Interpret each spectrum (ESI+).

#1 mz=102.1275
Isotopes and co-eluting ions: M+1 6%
minor (<8%) at m/z 46.0651 [C2H8N+] 68.9377.
intermediate (8-33%) at m/z 58.0652 [C3H8N+] 74.0964 [C4H12N+].
dominant (>33%) at m/z 102.1276 [C6H16N+ precursor].
-> [M+H]+ of C6H15N, probably Triethylamine, CCN(CC)CC. Retention time: 12.4 min. CE 50.
Ranked candidates for C6H15N [M+H]+: Triethylamine, CCN(CC)CC: 0.71 | something else: 0.29

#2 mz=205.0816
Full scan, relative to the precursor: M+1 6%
intermediate (8-33%) at m/z 73.8960.
dominant (>33%) at m/z 56.8901 60.0809 [C3H10N+] 84.0444 [C4H6NO+] 100.0758 [C5H10NO+] 128.0711 [C6H10NO2+] 142.0495 [C6H8NO3+].
-> Ion formula probably C7H13N2O5+. Retention time: 12.4 min. CE 50.
Ranked candidates for C7H12N2O5 [M+H]+: NC(CCC(=O)O)C(=O)NCC(=O)O: 0.26 | glycyl-glutamate, NCC(=O)NC(CCC(=O)O)C(=O)O: 0.08 | Glutamylglycine, NC(CCC(=O)NCC(=O)O)C(=O)O: 0.06 | 5-amino-2-(methoxycarbonylamino)-5-oxopentanoic acid, COC(=O)NC(CCC(N)=O)C(=O)O: 0.03 | COC(=O)C(N)CC(C(=N)O)C(=O)O (in silico): 0.03 | something else: 0.54

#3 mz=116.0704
intermediate (8-33%) at m/z 41.9721 72.0808 [C4H10N+] 98.0964 116.0705 [C5H10NO2+ precursor].
dominant (>33%) at m/z 70.0650 [C4H8N+].
-> Likely formula C5H9NO2 ([M+H]+, ion C5H10NO2+). The spectrum may be mixed. Retention time: 12.4 min. CE 50.
Ranked candidates for C5H9NO2 [M+H]+: Proline, O=C(O)C1CCCN1: 0.37 | something else: 0.63

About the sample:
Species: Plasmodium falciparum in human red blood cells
MS platform: Thermo Orbitrap Exploris 240
Run details: material: red blood cells; health: infected; dose: 41 µM; strain: PfD7-GFP; time: 8 h; chromatography: HILIC; Atlantis Premier BEH Z-HILIC (100 x 2.1mm, 1.7um)
Title: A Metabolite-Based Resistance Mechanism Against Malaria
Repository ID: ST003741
